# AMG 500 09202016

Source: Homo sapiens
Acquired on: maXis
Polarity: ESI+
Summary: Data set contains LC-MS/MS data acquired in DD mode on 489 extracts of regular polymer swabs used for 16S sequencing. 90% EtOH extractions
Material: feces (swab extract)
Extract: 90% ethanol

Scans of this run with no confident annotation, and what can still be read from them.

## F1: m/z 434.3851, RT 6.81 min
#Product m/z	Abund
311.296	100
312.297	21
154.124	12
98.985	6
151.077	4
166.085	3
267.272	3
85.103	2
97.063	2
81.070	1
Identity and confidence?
Fragments: 154.124 C9H16NO+, 151.077 C9H11O2+. Composition C24H52NO5+; not identified further. Much of the strong signal is not assigned to this ion.

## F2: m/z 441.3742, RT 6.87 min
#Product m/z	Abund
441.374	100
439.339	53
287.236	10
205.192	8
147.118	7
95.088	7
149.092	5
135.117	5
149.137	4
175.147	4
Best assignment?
Peaks explained: 147.118 C11H15+, 135.117 C10H15+. Best ion formula, uncertain: C30H49O2+.

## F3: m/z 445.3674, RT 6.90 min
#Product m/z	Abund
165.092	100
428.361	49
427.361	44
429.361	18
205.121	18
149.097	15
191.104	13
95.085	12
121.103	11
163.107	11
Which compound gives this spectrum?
Composition C29H49O3+; not identified further. This scan alone may not settle the call. Estimated probability 0.95.

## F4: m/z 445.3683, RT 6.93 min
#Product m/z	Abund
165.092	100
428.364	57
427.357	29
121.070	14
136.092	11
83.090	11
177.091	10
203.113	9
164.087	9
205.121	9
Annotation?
Composition C29H49O3+; not identified further.

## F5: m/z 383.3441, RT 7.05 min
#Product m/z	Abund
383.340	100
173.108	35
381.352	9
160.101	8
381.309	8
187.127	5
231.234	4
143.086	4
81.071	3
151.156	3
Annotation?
Low-mass fragments fit 173.108 C11H13N2+, 143.086 C11H11+, 81.071 C6H9+. Formula candidates: C26H43N2+ (49% of fragment height). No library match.

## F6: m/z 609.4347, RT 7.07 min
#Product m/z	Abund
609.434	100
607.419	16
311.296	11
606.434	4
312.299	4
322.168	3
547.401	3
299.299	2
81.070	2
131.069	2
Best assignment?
Best ion formula, uncertain: C33H62NaO8+.

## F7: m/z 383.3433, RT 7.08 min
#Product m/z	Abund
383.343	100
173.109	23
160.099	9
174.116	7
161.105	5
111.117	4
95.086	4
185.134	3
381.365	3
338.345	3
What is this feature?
Low-mass fragments fit 111.117 C8H15+, 95.086 C7H11+. Formula: undetermined. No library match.

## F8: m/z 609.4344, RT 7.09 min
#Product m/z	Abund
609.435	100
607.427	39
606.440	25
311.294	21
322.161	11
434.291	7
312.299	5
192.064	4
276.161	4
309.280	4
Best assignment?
Formula: undetermined. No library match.

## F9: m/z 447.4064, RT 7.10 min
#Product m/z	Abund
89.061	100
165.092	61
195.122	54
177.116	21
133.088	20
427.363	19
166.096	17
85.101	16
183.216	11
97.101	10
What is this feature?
Best ion formula, uncertain: C26H55O5+. This scan alone may not settle the call.

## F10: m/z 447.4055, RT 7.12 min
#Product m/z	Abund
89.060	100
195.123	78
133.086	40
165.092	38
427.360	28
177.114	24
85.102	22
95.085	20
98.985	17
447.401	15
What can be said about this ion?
Best ion formula, uncertain: C26H55O5+. This scan alone may not settle the call.

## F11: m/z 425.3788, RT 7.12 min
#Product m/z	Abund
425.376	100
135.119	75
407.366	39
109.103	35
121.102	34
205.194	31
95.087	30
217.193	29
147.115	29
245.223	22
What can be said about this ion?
Low-mass fragments fit 121.102 C9H13+, 95.087 C7H11+. Formula: undetermined. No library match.

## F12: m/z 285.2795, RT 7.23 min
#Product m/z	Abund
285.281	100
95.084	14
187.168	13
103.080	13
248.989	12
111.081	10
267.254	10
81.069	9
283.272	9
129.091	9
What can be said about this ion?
Fragment formulas: 129.091 C7H13O2+, 111.081 C7H11O+, 81.069 C6H9+. Composition C18H37O2+; not identified further.

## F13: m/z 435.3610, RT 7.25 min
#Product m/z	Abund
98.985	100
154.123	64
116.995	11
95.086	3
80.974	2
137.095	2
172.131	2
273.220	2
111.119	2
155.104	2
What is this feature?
Best ion formula, uncertain: C24H52O4P+. Estimated probability 0.62.
Ranked candidates for C24H51O4P [M+H]+: Tris(2-ethylhexyl)phosphate, CCCCC(CC)COP(=O)(OCC(CC)CCCC)OCC(CC)CCCC: 0.26; not listed: 0.74

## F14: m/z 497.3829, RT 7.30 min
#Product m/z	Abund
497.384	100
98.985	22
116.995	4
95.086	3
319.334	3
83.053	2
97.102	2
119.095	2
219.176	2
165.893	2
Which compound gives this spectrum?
Low-mass fragments fit 97.102 C7H13+, 95.086 C7H11+. Formula: undetermined. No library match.

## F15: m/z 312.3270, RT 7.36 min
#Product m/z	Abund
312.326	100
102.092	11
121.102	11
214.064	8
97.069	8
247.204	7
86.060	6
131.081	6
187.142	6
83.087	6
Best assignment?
Best ion formula, uncertain: C20H42NO+. This scan alone may not settle the call.

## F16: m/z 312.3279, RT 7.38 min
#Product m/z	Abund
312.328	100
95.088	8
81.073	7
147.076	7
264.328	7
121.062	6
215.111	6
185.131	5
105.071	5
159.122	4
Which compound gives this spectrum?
Best ion formula, uncertain: C20H42NO+. This scan alone may not settle the call.

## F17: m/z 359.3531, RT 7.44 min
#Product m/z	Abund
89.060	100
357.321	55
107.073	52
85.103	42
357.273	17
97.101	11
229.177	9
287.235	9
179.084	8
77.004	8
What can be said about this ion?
Best ion formula, uncertain: C22H47O3+. This scan alone may not settle the call. Much of the strong signal is not assigned to this ion.

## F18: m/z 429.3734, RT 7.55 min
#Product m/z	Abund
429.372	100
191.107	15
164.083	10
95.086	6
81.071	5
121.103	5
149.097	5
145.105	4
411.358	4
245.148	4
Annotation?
Assigned ions: 191.107 C12H15O2+, 149.097 C10H13O+, 121.103 C9H13+, 95.086 C7H11+, 81.071 C6H9+. Composition C29H49O2+; not identified further.

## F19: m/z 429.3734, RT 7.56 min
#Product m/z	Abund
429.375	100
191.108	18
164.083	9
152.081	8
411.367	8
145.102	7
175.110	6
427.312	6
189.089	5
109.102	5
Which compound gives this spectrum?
Main product ions: 191.108 C12H15O2+, 145.102 C11H13+, 109.102 C8H13+. Composition C29H49O2+; not identified further.

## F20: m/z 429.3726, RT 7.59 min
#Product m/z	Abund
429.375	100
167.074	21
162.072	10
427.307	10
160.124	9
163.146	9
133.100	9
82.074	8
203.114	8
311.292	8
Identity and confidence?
Best ion formula, uncertain: C29H49O2+.

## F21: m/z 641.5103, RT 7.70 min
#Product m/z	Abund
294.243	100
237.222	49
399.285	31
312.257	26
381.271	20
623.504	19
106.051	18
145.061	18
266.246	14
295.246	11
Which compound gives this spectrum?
Assigned ions: 294.243 C18H32NO2+, 237.222 C16H29O+. Ion C36H69N2O7+, likely [M+H]+ of C36H68N2O7; structure open. Likely class: Carboxylic acids and derivatives. Estimated probability 0.95.
Ranked candidates for C36H68N2O7 [M+H]+: Topostin D (D640), CCCCCCCCCCCCCC(CC(=O)NCC(=O)NC(CO)C(=O)O)OC(=O)CCCCCCCCCCCC(C)C: 0.14; CC(C)CCCCCCCCCCCC(=O)OC(CCCCCCCCCCC(C)C)CC(=O)NCC(=O)NC(CO)C(=O)O: 0.14; NAGlySer 15:0/16:0, CCCCCCCCCCCCCCC(=O)OC(CCCCCCCC)CCCCCCC(=O)NCC(=O)NC(CO)C(=O)O: 0.04; not listed: 0.68

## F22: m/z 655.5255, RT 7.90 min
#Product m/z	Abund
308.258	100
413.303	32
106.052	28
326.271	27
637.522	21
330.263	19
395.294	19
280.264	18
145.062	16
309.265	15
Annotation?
Assigned ions: 413.303 C22H41N2O5+, 326.271 C19H36NO3+. Ion C37H71N2O7+, likely [M+H]+ of C37H70N2O7; structure open.

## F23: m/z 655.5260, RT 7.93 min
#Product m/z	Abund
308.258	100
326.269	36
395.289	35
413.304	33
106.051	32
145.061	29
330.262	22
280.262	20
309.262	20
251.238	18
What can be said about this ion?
Fragments: 413.304 C22H41N2O5+, 326.269 C19H36NO3+, 251.238 C17H31O+, 145.061 C5H9N2O3+, 106.051 C3H8NO3+. Ion C37H71N2O7+, likely [M+H]+ of C37H70N2O7; structure open. Likely class: Carboxylic acids and derivatives. Estimated probability 0.97.
Ranked candidates for C37H70N2O7 [M+H]+: CC(C)CCCCCCCCCCCC(=O)OC(CCCCCCCCCCCC(C)C)CC(=O)NCC(=O)NC(CO)C(=O)O: 0.45; NAGlySer 15:0/17:0, CCCCCCCCCCCCCCC(=O)OC(CCCCCCCC)CCCCCCCC(=O)NCC(=O)NC(CO)C(=O)O: 0.07; not listed: 0.48

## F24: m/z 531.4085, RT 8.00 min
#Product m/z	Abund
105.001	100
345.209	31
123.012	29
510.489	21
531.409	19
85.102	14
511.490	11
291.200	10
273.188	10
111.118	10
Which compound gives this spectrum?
Peaks explained: 291.200 C15H31O3S+, 123.012 C3H7O3S+, 111.118 C8H15+, 105.001 C3H5O2S+, 85.102 C6H13+. [M+H]+ of C30H58O5S; probably CCCCCCCCCCCCOC(=O)CCSCCC(=O)OCCCCCCC(O)CCCCC or a near isomer. Likely class: Carboxylic acids and derivatives. Estimated probability 0.86.

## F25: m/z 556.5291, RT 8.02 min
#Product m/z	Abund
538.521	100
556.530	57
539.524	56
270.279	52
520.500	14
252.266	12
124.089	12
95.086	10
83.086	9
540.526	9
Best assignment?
Neutral losses: H2O to 538.521. Composition C34H70NO4+; not identified further. This scan alone may not settle the call.

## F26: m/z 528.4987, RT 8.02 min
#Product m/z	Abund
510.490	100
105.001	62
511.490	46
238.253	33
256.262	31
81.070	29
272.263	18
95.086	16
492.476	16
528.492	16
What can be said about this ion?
Neutral losses: H2O to 510.490. Main product ions: 510.490 C32H64NO3+, 238.253 C16H32N+, 95.086 C7H11+, 81.070 C6H9+. Likely the lipid Cer 32:0;O3 (C32H65NO4, [M+H]+).

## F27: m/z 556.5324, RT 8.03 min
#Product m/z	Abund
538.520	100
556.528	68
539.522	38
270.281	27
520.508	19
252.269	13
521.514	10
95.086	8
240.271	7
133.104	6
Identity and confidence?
Low-mass fragments fit 95.086 C7H11+. Formula: undetermined. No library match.

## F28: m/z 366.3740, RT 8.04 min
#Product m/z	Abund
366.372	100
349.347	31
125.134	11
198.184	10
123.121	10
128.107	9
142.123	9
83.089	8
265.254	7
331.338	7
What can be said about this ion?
Neutral losses: H2O + NH3 to 331.338. Low-mass fragments fit 125.134 C9H17+. Formula: undetermined. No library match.

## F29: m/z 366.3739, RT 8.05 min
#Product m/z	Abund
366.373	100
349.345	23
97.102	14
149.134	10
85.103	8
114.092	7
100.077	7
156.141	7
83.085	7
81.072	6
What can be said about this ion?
Fragments: 149.134 C11H17+, 114.092 C6H12NO+, 97.102 C7H13+, 85.103 C6H13+, 83.085 C6H11+. Composition C24H48NO+; not identified further.

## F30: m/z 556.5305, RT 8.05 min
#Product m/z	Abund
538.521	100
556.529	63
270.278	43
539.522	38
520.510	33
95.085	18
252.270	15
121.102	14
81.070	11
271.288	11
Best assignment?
Neutral losses: H2O to 538.521, 2 H2O to 520.510. Low-mass fragments fit 121.102 C9H13+, 95.085 C7H11+, 81.070 C6H9+. Formula: undetermined. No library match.

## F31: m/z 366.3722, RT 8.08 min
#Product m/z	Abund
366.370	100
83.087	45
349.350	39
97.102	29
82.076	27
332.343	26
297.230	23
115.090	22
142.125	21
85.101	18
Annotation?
Low-mass fragments fit 97.102 C7H13+, 85.101 C6H13+, 83.087 C6H11+. Formula candidates: C24H48NO+ (39% of fragment height). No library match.

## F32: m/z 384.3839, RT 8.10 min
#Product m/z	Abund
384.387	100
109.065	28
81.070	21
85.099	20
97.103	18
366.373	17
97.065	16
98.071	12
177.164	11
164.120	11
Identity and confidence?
Composition C24H50NO2+; not identified further.

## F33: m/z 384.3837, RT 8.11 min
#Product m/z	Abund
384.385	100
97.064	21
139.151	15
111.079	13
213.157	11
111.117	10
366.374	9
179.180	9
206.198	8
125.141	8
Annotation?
Neutral losses: H2O to 366.374. Best ion formula, uncertain: C24H50NO2+.

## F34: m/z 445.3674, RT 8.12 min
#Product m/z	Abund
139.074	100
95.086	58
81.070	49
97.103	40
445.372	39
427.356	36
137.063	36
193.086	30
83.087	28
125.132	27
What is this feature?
Assigned ions: 193.086 C11H13O3+, 95.086 C7H11+, 81.070 C6H9+. Best ion formula, uncertain: C29H49O3+.
